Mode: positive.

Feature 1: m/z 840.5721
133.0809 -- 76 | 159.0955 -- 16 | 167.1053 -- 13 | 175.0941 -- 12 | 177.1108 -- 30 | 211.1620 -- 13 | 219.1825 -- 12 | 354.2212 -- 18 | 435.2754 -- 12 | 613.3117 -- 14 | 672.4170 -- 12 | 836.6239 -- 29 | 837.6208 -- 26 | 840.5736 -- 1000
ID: Ion formula probably C46H83NO10P+. A better scan would help confirm this. tR 448 s.

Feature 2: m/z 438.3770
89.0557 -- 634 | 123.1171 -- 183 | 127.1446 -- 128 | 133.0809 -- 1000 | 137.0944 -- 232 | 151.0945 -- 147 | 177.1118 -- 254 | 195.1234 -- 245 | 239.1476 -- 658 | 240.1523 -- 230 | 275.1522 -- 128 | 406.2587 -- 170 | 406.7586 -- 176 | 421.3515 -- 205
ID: Likely formula C23H48O6 ([M+NH4]+, ion C23H52NO6+). Some main peaks are unassigned, so the spectrum may be mixed. tR 449 s.

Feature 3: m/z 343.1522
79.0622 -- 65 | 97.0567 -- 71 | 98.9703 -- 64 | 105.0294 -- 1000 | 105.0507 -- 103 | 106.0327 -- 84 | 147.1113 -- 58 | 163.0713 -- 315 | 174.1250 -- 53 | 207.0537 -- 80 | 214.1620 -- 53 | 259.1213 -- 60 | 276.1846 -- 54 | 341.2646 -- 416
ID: Ion formula probably C20H23O5+. Some main peaks are unassigned, so the spectrum may be mixed. tR 458 s.

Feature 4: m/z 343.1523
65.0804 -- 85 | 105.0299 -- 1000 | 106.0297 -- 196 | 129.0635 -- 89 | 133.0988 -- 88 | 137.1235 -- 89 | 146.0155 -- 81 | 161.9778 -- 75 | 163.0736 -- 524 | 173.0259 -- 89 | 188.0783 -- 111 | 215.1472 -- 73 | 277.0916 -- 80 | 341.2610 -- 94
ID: Ion formula C20H23O5+; adduct and structure open. Some main peaks are unassigned, so the spectrum may be mixed. tR 463 s.

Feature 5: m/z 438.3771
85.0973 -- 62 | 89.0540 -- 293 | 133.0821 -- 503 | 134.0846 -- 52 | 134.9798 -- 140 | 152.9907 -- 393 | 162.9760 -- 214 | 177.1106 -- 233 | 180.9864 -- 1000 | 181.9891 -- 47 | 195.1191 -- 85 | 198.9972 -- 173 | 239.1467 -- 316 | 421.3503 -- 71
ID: Likely formula C23H48O6 ([M+NH4]+, ion C23H52NO6+). Some main peaks are unassigned, so the spectrum may be mixed. tR 466 s.

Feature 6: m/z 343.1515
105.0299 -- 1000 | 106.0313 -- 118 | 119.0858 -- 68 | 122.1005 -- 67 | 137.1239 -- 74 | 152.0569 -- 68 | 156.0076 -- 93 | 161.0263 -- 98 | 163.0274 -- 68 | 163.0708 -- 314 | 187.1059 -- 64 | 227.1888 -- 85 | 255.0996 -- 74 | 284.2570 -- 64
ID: Ion formula C20H23O5+; adduct and structure open. A better scan would help confirm this. Some main peaks are unassigned, so the spectrum may be mixed. tR 469 s.

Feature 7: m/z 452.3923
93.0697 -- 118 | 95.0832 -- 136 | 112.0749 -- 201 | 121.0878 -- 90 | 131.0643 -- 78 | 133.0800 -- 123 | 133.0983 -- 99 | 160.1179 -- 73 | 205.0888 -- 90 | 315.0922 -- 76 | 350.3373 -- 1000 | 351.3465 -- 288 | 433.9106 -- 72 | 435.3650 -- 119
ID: Precursor loses NH3 to 435.3650. Fragments with one fitting formula: 93.0697 C7H9+. tR 470 s.

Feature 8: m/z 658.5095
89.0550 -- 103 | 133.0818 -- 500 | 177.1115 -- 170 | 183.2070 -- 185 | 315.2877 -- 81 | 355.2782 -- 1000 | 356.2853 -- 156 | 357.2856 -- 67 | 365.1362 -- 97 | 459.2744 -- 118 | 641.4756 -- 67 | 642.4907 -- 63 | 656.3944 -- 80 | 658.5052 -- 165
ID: Ion formula probably C33H72NO11+. A better scan would help confirm this. Some main peaks are unassigned, so the spectrum may be mixed. tR 471 s.

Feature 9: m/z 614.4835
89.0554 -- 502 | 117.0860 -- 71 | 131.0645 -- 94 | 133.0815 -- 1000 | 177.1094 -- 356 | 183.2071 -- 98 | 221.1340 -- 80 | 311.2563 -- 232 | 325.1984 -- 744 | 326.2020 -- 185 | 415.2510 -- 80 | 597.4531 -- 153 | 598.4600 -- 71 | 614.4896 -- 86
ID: Likely formula C31H64O10 ([M+NH4]+, ion C31H68NO10+). Some main peaks are unassigned, so the spectrum may be mixed. tR 472 s.

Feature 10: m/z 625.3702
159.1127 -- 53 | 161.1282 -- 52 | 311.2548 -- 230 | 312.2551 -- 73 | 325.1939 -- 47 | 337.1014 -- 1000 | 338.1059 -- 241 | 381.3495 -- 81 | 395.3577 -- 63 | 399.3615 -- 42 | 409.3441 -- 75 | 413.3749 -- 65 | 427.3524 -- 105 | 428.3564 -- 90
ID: Fragments with one fitting formula: 161.1282 C7H17N2O2+, 159.1127 C7H15N2O2+. tR 474 s.

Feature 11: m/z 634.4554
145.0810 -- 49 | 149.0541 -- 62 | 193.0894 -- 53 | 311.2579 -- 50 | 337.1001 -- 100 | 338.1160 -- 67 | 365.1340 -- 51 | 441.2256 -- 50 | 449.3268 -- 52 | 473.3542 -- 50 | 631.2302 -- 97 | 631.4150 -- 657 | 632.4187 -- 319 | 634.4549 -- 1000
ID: Not annotated. tR 480 s.

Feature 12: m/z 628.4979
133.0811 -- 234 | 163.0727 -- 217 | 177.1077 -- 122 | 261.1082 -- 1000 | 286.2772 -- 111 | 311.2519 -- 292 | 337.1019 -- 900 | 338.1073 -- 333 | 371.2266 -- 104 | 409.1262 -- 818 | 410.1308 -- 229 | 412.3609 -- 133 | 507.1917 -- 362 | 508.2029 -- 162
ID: Ion formula probably C32H70NO10+. A better scan would help confirm this. Some main peaks are unassigned, so the spectrum may be mixed. tR 482 s.

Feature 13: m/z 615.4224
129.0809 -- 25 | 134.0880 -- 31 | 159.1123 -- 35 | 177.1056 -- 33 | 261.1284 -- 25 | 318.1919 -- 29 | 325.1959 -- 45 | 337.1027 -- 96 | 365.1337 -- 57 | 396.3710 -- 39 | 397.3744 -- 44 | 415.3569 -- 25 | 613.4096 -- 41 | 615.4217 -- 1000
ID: Ion formula probably C35H60NaO7+. A better scan would help confirm this. tR 482 s.

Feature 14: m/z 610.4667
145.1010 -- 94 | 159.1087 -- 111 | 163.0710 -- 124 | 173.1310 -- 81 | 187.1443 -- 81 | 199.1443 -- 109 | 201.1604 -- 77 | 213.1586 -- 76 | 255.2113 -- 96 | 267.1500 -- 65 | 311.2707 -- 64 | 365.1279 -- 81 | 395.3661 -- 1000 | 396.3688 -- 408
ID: Ion formula C35H64NO7+; adduct and structure open. A better scan would help confirm this. Some main peaks are unassigned, so the spectrum may be mixed. tR 483 s.

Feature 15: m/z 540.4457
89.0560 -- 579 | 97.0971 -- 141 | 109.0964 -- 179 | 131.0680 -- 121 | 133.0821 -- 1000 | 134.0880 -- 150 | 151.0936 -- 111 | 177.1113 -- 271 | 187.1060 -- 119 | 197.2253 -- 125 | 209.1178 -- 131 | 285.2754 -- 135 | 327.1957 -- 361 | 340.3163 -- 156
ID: Likely formula C28H58O8 ([M+NH4]+, ion C28H62NO8+). Some main peaks are unassigned, so the spectrum may be mixed. tR 484 s.

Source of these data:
Sample origin: Homo sapiens
Instrument: maXis
Study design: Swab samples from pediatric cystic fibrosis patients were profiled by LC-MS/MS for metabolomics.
Clinical group: pediatric cystic fibrosis
Method: maXis LC-MS/MS
Dataset: Pediatric CF samples
